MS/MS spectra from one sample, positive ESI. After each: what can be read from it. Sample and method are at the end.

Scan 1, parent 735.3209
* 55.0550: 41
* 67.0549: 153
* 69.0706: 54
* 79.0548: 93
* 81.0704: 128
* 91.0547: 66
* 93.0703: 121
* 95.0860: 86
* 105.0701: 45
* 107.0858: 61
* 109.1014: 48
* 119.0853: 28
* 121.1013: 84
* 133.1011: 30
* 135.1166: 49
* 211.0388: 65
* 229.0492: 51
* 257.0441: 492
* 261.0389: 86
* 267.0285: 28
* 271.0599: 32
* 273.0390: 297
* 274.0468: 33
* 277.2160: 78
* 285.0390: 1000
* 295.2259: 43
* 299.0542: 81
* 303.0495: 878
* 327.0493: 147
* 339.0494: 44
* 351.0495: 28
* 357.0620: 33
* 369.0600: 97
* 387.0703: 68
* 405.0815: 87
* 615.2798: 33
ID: Ion formula probably C37H51O15+. Collision energy 27.5.
Assigned peaks: 55.0550 = C4H7+; 67.0549 = C5H7+; 69.0706 = C5H9+; 79.0548 = C6H7+; 81.0704 = C6H9+; 91.0547 = C7H7+; 93.0703 = C7H9+; 95.0860 = C7H11+; 105.0701 = C8H9+; 107.0858 = C8H11+; 109.1014 = C8H13+; 121.1013 = C9H13+; 135.1166 = C10H15+; 211.0388 = C13H7O3+; 229.0492 = C13H9O4+; 257.0441 = C14H9O5+; 261.0389 = C13H9O6+; 273.0390 = C14H9O6+; 277.2160 = C18H29O2+; 285.0390 = C15H9O6+; 303.0495 = C15H11O7+; 339.0494 = C18H11O7+; 369.0600 = C19H13O8+; 405.0815 = C19H17O10+

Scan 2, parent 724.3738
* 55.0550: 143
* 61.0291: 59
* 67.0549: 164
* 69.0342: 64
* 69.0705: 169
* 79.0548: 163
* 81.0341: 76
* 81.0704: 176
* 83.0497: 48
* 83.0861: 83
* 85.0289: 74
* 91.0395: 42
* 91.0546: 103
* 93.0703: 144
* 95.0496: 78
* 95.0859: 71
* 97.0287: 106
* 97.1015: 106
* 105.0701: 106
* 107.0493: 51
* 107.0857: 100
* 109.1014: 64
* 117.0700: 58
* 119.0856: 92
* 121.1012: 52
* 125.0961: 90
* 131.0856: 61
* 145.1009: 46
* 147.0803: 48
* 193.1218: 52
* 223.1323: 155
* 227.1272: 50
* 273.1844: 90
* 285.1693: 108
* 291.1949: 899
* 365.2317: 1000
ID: C33H58NO16+; most likely C33H54O16 as [M+NH4]+. No structure assigned. Collision energy 27.5.
Assigned peaks: 55.0550 = C4H7+; 61.0291 = C2H5O2+; 67.0549 = C5H7+; 69.0342 = C4H5O+; 69.0705 = C5H9+; 79.0548 = C6H7+; 81.0341 = C5H5O+; 81.0704 = C6H9+; 83.0497 = C5H7O+; 83.0861 = C6H11+; 85.0289 = C4H5O2+; 91.0395 = C3H7O3+; 91.0546 = C7H7+; 93.0703 = C7H9+; 95.0496 = C6H7O+; 95.0859 = C7H11+; 97.0287 = C5H5O2+; 97.1015 = C7H13+; 105.0701 = C8H9+; 107.0493 = C7H7O+; 107.0857 = C8H11+; 109.1014 = C8H13+; 117.0700 = C9H9+; 119.0856 = C9H11+; 121.1012 = C9H13+; 125.0961 = C8H13O+; 131.0856 = C10H11+; 145.1009 = C11H13+; 147.0803 = C10H11O+; 193.1218 = C12H17O2+; 223.1323 = C13H19O3+; 227.1272 = C12H19O4+; 273.1844 = C18H25O2+; 285.1693 = C15H25O5+; 365.2317 = C21H33O5+

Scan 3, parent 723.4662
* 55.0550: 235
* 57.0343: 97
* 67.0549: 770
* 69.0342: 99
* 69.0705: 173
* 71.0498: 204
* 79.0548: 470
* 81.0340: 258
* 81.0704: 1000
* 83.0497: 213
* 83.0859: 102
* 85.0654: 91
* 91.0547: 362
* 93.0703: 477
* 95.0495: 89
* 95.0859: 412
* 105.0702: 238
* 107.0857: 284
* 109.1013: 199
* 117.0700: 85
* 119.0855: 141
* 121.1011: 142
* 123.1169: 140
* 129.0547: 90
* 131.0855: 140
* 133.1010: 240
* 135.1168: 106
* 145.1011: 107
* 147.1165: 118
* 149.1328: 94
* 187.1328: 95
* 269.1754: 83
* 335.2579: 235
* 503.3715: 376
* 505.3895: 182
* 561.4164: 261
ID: Ion formula probably C40H67O11+. Collision energy 27.5.
Assigned peaks: 55.0550 = C4H7+; 57.0343 = C3H5O+; 67.0549 = C5H7+; 69.0342 = C4H5O+; 69.0705 = C5H9+; 71.0498 = C4H7O+; 79.0548 = C6H7+; 81.0340 = C5H5O+; 81.0704 = C6H9+; 83.0497 = C5H7O+; 83.0859 = C6H11+; 85.0654 = C5H9O+; 91.0547 = C7H7+; 93.0703 = C7H9+; 95.0495 = C6H7O+; 95.0859 = C7H11+; 105.0702 = C8H9+; 107.0857 = C8H11+; 109.1013 = C8H13+; 117.0700 = C9H9+; 119.0855 = C9H11+; 121.1011 = C9H13+; 123.1169 = C9H15+; 129.0547 = C6H9O3+; 131.0855 = C10H11+; 133.1010 = C10H13+; 135.1168 = C10H15+; 145.1011 = C11H13+; 147.1165 = C11H15+; 149.1328 = C11H17+; 187.1328 = C10H19O3+; 269.1754 = C15H25O4+; 335.2579 = C21H35O3+; 505.3895 = C31H53O5+; 561.4164 = C34H57O6+

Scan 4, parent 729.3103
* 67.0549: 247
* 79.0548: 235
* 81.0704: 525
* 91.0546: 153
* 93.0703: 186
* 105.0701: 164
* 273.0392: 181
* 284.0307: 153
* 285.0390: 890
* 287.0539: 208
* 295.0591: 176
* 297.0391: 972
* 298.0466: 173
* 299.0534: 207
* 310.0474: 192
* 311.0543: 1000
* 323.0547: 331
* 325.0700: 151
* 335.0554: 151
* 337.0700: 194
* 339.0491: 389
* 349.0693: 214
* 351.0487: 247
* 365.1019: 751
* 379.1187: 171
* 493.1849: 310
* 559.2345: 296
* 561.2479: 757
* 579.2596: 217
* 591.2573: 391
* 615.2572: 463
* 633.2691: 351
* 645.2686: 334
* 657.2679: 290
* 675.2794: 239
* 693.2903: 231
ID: Ion formula probably C38H49O14+. Collision energy 27.5.
Assigned peaks: 67.0549 = C5H7+; 79.0548 = C6H7+; 81.0704 = C6H9+; 91.0546 = C7H7+; 93.0703 = C7H9+; 105.0701 = C8H9+; 273.0392 = C14H9O6+; 285.0390 = C15H9O6+; 297.0391 = C16H9O6+; 310.0474 = C17H10O6+•; 323.0547 = C18H11O6+; 335.0554 = C19H11O6+; 337.0700 = C19H13O6+; 365.1019 = C21H17O6+; 379.1187 = C22H19O6+; 493.1849 = C28H29O8+; 561.2479 = C33H37O8+; 579.2596 = C33H39O9+; 633.2691 = C36H41O10+ (loss of C2H8O4); 645.2686 = C37H41O10+ (loss of CH8O4); 675.2794 = C38H43O11+ (loss of 3 H2O); 693.2903 = C38H45O12+ (loss of 2 H2O)

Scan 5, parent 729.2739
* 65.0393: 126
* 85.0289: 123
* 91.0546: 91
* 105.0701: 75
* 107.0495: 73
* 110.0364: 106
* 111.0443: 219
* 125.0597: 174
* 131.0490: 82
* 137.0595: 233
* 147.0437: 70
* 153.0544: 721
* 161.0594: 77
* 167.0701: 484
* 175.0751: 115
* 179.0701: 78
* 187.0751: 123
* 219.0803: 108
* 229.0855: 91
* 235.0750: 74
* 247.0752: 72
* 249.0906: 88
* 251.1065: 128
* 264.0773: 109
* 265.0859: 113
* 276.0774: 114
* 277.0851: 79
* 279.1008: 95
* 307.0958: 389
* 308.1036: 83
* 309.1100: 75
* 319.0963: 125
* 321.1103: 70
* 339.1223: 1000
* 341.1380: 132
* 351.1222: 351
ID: Ion formula probably C37H45O15+. Collision energy 27.5.
Assigned peaks: 65.0393 = C5H5+; 85.0289 = C4H5O2+; 91.0546 = C7H7+; 105.0701 = C8H9+; 107.0495 = C7H7O+; 110.0364 = C6H6O2+•; 111.0443 = C6H7O2+; 125.0597 = C7H9O2+; 131.0490 = C9H7O+; 137.0595 = C8H9O2+; 147.0437 = C9H7O2+; 153.0544 = C8H9O3+; 161.0594 = C10H9O2+; 167.0701 = C9H11O3+; 175.0751 = C11H11O2+; 179.0701 = C10H11O3+; 187.0751 = C12H11O2+; 219.0803 = C16H11O+; 229.0855 = C14H13O3+; 235.0750 = C16H11O2+; 247.0752 = C17H11O2+; 249.0906 = C17H13O2+; 251.1065 = C17H15O2+; 265.0859 = C17H13O3+; 319.0963 = C20H15O4+; 339.1223 = C20H19O5+; 341.1380 = C20H21O5+; 351.1222 = C21H19O5+

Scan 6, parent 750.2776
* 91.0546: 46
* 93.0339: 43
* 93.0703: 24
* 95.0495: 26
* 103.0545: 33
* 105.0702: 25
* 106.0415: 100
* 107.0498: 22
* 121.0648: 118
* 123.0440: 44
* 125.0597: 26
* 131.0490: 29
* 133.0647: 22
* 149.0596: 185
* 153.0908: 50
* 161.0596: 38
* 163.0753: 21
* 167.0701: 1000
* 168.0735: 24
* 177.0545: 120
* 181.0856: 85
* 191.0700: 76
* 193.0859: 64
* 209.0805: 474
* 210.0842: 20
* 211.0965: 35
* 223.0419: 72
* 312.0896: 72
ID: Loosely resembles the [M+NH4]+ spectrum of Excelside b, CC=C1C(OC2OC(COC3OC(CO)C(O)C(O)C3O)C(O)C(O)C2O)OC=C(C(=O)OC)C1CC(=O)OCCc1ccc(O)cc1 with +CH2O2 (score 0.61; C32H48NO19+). Formula candidates: C30H49NNaO19+ (score 0.24, explains 100%). Low-mass fragments fit 121.0648 C8H9O+. Collision energy 27.5.

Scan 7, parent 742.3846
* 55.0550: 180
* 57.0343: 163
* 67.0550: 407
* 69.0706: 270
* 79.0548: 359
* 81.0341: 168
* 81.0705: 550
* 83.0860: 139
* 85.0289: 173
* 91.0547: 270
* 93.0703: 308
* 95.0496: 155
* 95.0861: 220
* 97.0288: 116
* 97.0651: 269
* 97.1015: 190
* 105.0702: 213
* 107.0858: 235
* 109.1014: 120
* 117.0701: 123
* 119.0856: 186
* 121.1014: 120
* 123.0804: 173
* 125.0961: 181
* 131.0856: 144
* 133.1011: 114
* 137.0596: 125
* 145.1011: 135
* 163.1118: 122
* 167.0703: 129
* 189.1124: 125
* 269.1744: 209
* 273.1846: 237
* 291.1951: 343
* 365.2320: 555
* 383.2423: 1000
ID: C33H60NO17+; most likely C33H56O17 as [M+NH4]+. No structure assigned. Collision energy 27.5.
Assigned peaks: 55.0550 = C4H7+; 57.0343 = C3H5O+; 67.0550 = C5H7+; 69.0706 = C5H9+; 79.0548 = C6H7+; 81.0341 = C5H5O+; 81.0705 = C6H9+; 83.0860 = C6H11+; 85.0289 = C4H5O2+; 91.0547 = C7H7+; 93.0703 = C7H9+; 95.0496 = C6H7O+; 95.0861 = C7H11+; 97.0288 = C5H5O2+; 97.0651 = C6H9O+; 97.1015 = C7H13+; 105.0702 = C8H9+; 107.0858 = C8H11+; 109.1014 = C8H13+; 117.0701 = C9H9+; 119.0856 = C9H11+; 121.1014 = C9H13+; 123.0804 = C8H11O+; 125.0961 = C8H13O+; 131.0856 = C10H11+; 133.1011 = C10H13+; 137.0596 = C8H9O2+; 145.1011 = C11H13+; 163.1118 = C11H15O+; 167.0703 = C9H11O3+; 189.1124 = C9H17O4+; 269.1744 = C15H25O4+; 273.1846 = C18H25O2+; 291.1951 = C18H27O3+; 365.2320 = C21H33O5+; 383.2423 = C21H35O6+

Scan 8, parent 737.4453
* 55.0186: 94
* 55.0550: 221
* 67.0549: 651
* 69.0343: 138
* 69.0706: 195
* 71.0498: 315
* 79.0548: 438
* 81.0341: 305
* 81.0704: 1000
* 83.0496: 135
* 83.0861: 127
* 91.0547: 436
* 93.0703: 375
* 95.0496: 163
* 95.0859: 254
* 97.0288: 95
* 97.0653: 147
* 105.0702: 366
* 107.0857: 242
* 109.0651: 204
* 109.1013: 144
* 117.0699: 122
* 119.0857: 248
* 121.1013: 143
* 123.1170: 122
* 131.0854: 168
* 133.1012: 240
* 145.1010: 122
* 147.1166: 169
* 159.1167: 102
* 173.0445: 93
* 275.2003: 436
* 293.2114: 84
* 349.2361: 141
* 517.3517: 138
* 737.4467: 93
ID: C40H65O12+; most likely C40H64O12 as [M+H]+. No structure assigned. Collision energy 27.5.
Assigned peaks: 55.0186 = C3H3O+; 55.0550 = C4H7+; 67.0549 = C5H7+; 69.0343 = C4H5O+; 69.0706 = C5H9+; 71.0498 = C4H7O+; 79.0548 = C6H7+; 81.0341 = C5H5O+; 81.0704 = C6H9+; 83.0496 = C5H7O+; 83.0861 = C6H11+; 91.0547 = C7H7+; 93.0703 = C7H9+; 95.0496 = C6H7O+; 95.0859 = C7H11+; 97.0288 = C5H5O2+; 97.0653 = C6H9O+; 105.0702 = C8H9+; 107.0857 = C8H11+; 109.0651 = C7H9O+; 109.1013 = C8H13+; 117.0699 = C9H9+; 119.0857 = C9H11+; 121.1013 = C9H13+; 123.1170 = C9H15+; 131.0854 = C10H11+; 133.1012 = C10H13+; 145.1010 = C11H13+; 147.1166 = C11H15+; 159.1167 = C12H15+; 173.0445 = C7H9O5+; 275.2003 = C18H27O2+; 293.2114 = C18H29O3+; 517.3517 = C31H49O6+; 737.4467 = C40H65O12+ (precursor)

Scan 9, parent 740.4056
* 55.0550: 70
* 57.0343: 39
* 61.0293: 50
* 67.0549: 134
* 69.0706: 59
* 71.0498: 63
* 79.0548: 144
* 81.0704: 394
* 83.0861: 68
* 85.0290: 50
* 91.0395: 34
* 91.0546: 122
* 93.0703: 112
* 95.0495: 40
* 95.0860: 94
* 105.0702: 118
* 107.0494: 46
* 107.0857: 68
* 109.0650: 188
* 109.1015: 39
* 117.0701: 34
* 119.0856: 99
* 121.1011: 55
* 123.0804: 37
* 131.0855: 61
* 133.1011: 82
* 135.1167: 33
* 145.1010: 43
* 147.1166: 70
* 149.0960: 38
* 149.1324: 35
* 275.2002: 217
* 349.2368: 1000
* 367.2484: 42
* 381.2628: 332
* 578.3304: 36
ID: C34H62NO16+; most likely C34H58O16 as [M+NH4]+. No structure assigned. Collision energy 27.5.
Assigned peaks: 55.0550 = C4H7+; 61.0293 = C2H5O2+; 67.0549 = C5H7+; 69.0706 = C5H9+; 71.0498 = C4H7O+; 79.0548 = C6H7+; 81.0704 = C6H9+; 83.0861 = C6H11+; 85.0290 = C4H5O2+; 91.0546 = C7H7+; 93.0703 = C7H9+; 95.0495 = C6H7O+; 95.0860 = C7H11+; 105.0702 = C8H9+; 107.0494 = C7H7O+; 107.0857 = C8H11+; 109.0650 = C7H9O+; 119.0856 = C9H11+; 121.1011 = C9H13+; 131.0855 = C10H11+; 133.1011 = C10H13+; 145.1010 = C11H13+; 147.1166 = C11H15+; 275.2002 = C18H27O2+; 349.2368 = C21H33O4+; 367.2484 = C21H35O5+; 381.2628 = C22H37O5+

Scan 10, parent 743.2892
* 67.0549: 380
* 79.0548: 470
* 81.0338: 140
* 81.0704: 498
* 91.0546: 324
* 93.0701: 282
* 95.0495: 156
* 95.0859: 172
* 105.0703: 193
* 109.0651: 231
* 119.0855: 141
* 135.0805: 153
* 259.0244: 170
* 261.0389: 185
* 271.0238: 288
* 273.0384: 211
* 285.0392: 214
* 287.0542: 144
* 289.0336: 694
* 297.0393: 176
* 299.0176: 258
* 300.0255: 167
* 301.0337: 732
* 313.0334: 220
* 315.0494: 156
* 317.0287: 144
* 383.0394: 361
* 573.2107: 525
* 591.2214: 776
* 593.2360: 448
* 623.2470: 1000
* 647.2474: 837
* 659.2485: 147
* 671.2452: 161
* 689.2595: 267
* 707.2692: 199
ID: Precursor loses 2 H2O to 707.2692, 3 H2O to 689.2595. Low-mass fragments fit 135.0805 C9H11O+, 119.0855 C9H11+, 109.0651 C7H9O+, 105.0703 C8H9+, 95.0859 C7H11+, 95.0495 C6H7O+, 93.0701 C7H9+, 91.0546 C7H7+, 81.0704 C6H9+, 81.0338 C5H5O+, 79.0548 C6H7+. Possible markers: 91.0546 (benzyl or tropylium). Collision energy 27.5.

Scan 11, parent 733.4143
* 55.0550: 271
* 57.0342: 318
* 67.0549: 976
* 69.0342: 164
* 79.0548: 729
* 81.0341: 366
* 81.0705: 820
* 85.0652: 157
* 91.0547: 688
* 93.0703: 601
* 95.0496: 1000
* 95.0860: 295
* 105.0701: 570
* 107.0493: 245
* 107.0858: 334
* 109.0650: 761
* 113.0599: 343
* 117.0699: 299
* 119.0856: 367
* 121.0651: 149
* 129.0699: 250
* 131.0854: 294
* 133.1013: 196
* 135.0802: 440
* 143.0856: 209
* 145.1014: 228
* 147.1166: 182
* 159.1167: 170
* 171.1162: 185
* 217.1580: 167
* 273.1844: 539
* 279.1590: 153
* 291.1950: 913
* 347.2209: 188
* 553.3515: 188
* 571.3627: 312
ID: Precursor loses C6H10O5 to 571.3627, C6H12O6 to 553.3515. Low-mass fragments fit 159.1167 C12H15+, 147.1166 C11H15+, 145.1014 C11H13+, 143.0856 C11H11+, 135.0802 C9H11O+, 133.1013 C10H13+, 131.0854 C10H11+, 129.0699 C10H9+, 121.0651 C8H9O+, 119.0856 C9H11+, 117.0699 C9H9+, 113.0599 C6H9O2+, 109.0650 C7H9O+, 107.0858 C8H11+, 107.0493 C7H7O+, 105.0701 C8H9+, 95.0860 C7H11+, 95.0496 C6H7O+, 93.0703 C7H9+, 91.0547 C7H7+, 85.0652 C5H9O+, 81.0705 C6H9+, 81.0341 C5H5O+, 79.0548 C6H7+. Possible markers: 91.0547 (benzyl or tropylium). Collision energy 27.5.

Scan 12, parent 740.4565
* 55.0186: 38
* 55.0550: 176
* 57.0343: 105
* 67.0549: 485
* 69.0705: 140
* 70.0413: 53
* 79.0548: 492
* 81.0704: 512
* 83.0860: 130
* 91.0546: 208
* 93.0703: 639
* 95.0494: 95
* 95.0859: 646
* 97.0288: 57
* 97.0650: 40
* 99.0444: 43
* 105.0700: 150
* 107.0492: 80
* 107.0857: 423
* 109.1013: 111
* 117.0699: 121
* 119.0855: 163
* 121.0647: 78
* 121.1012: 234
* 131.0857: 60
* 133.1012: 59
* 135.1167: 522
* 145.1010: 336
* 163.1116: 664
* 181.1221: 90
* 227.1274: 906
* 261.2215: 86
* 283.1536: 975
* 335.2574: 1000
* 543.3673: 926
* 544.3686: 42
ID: Ion formula probably C39H66NO12+. Collision energy 27.5.
Assigned peaks: 55.0550 = C4H7+; 57.0343 = C3H5O+; 67.0549 = C5H7+; 69.0705 = C5H9+; 79.0548 = C6H7+; 81.0704 = C6H9+; 83.0860 = C6H11+; 91.0546 = C7H7+; 93.0703 = C7H9+; 95.0494 = C6H7O+; 95.0859 = C7H11+; 97.0288 = C5H5O2+; 97.0650 = C6H9O+; 99.0444 = C5H7O2+; 105.0700 = C8H9+; 107.0492 = C7H7O+; 107.0857 = C8H11+; 109.1013 = C8H13+; 117.0699 = C9H9+; 119.0855 = C9H11+; 121.0647 = C8H9O+; 121.1012 = C9H13+; 131.0857 = C10H11+; 133.1012 = C10H13+; 135.1167 = C10H15+; 145.1010 = C11H13+; 163.1116 = C11H15O+; 181.1221 = C11H17O2+; 227.1274 = C12H19O4+; 261.2215 = C18H29O+; 283.1536 = C15H23O5+; 543.3673 = C33H51O6+

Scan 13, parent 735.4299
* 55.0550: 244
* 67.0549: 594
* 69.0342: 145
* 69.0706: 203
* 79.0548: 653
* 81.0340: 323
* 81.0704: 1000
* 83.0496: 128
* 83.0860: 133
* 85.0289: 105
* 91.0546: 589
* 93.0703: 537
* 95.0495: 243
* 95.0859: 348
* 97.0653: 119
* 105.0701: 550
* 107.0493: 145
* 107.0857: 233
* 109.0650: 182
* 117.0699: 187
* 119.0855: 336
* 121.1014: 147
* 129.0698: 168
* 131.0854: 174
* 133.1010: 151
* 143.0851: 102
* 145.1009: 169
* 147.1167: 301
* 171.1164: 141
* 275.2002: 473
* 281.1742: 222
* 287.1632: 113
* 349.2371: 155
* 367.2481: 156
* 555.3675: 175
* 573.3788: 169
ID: Precursor loses C6H10O5 to 573.3788, C6H12O6 to 555.3675. Low-mass fragments fit 147.1167 C11H15+, 145.1009 C11H13+, 133.1010 C10H13+, 131.0854 C10H11+, 129.0698 C10H9+, 121.1014 C9H13+, 119.0855 C9H11+, 117.0699 C9H9+, 109.0650 C7H9O+, 107.0857 C8H11+, 107.0493 C7H7O+, 105.0701 C8H9+, 97.0653 C6H9O+, 95.0859 C7H11+, 95.0495 C6H7O+, 93.0703 C7H9+, 91.0546 C7H7+, 85.0289 C4H5O2+, 83.0860 C6H11+, 83.0496 C5H7O+, 81.0704 C6H9+, 81.0340 C5H5O+, 79.0548 C6H7+. Possible markers: 91.0546 (benzyl or tropylium). Collision energy 27.5.

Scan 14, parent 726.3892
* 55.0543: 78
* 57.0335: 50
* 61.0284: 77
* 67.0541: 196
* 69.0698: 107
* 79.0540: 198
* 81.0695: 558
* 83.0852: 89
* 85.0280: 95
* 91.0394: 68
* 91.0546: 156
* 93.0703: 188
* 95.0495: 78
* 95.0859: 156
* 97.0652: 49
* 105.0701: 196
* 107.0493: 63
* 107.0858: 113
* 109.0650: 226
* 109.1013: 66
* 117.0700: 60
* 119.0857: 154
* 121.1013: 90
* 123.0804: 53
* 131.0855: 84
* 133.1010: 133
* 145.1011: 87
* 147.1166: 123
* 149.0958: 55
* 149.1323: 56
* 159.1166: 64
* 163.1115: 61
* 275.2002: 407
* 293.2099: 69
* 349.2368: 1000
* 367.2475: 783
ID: Formula candidates: C33H60NO16+ (score 0.82, explains 97%). The first would be C33H56O16 as [M+NH4]+. Assuming C33H60NO16+: fragments: 367.2475 C21H35O5+, 349.2368 C21H33O4+, 275.2002 C18H27O2+, 163.1115 C11H15O+, 159.1166 C12H15+, 149.1323 C11H17+, 149.0958 C10H13O+, 147.1166 C11H15+, 145.1011 C11H13+, 133.1010 C10H13+, 131.0855 C10H11+, 123.0804 C8H11O+, 121.1013 C9H13+, 119.0857 C9H11+, 117.0700 C9H9+, 109.1013 C8H13+, 109.0650 C7H9O+, 107.0858 C8H11+, 107.0493 C7H7O+, 105.0701 C8H9+, 97.0652 C6H9O+, 95.0859 C7H11+, 95.0495 C6H7O+, 93.0703 C7H9+, 91.0546 C7H7+, 91.0394 C3H7O3+, 85.0280 C4H5O2+, 83.0852 C6H11+, 81.0695 C6H9+, 79.0540 C6H7+, 69.0698 C5H9+, 67.0541 C5H7+, 61.0284 C2H5O2+, 57.0335 C3H5O+, 55.0543 C4H7+. Collision energy 27.5.

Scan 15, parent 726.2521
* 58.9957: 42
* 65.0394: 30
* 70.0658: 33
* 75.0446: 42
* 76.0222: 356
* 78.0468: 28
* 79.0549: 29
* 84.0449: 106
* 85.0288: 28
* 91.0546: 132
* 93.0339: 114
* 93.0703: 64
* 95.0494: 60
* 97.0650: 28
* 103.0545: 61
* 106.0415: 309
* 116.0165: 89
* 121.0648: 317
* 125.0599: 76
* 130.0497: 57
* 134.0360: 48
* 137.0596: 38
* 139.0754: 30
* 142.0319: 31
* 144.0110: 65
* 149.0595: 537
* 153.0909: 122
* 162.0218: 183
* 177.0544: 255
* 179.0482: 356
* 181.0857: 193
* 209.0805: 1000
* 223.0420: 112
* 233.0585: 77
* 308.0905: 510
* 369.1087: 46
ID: Ion formula probably C32H44N3O14S+. Class: Carboxylic acids and derivatives. Collision energy 27.5.
Ranked candidates for C32H43N3O14S [M+H]+: 0.12 COc1cc(C(SCC(NC(=O)CCC(N)C(=O)O)C(=O)NCC(=O)O)C(CO)Oc2c(OC)cc(C=CCO)cc2OC)cc(OC)c1O (in silico); 0.88 not listed
Assigned peaks: 58.9957 = C2H3S+; 75.0446 = C3H7O2+; 76.0222 = C2H6NS+; 84.0449 = C4H6NO+; 91.0546 = C7H7+; 93.0339 = C6H5O+; 93.0703 = C7H9+; 95.0494 = C6H7O+; 103.0545 = C8H7+; 106.0415 = C7H6O+•; 116.0165 = C4H6NOS+; 121.0648 = C8H9O+; 125.0599 = C7H9O2+; 130.0497 = C5H8NO3+; 134.0360 = C6H4N3O+; 144.0110 = C5H6NO2S+; 149.0595 = C9H9O2+; 153.0909 = C9H13O2+; 162.0218 = C5H8NO3S+; 177.0544 = C10H9O3+; 179.0482 = C5H11N2O3S+; 181.0857 = C10H13O3+; 209.0805 = C11H13O4+; 308.0905 = C15H16O7+•; 369.1087 = C19H17N2O6+

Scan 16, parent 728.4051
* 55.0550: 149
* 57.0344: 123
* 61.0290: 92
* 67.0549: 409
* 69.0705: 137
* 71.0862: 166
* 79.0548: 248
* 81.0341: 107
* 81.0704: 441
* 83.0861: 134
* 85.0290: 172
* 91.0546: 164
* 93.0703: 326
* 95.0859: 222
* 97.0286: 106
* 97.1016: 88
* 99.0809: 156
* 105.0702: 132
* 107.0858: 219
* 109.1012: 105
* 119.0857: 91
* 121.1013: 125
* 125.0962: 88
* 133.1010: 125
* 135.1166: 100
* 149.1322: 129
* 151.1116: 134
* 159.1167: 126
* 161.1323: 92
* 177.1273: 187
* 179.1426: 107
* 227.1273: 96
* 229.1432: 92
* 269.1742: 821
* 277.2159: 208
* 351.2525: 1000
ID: Low-mass fragments fit 161.1323 C12H17+, 159.1167 C12H15+, 151.1116 C10H15O+, 149.1322 C11H17+, 135.1166 C10H15+, 133.1010 C10H13+, 125.0962 C8H13O+, 121.1013 C9H13+, 119.0857 C9H11+, 109.1012 C8H13+, 107.0858 C8H11+, 105.0702 C8H9+, 99.0809 C6H11O+, 97.1016 C7H13+, 97.0286 C5H5O2+, 95.0859 C7H11+, 93.0703 C7H9+, 91.0546 C7H7+, 85.0290 C4H5O2+, 83.0861 C6H11+, 81.0704 C6H9+, 81.0341 C5H5O+, 79.0548 C6H7+. Possible markers: 91.0546 (benzyl or tropylium). Collision energy 27.5.

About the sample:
Species named by the depositors: Bombax ceiba
Mass spectrometer: Q Exactive
Title: Reference metabolome of Bombax ceiba, several tissues, redundant spectra removed
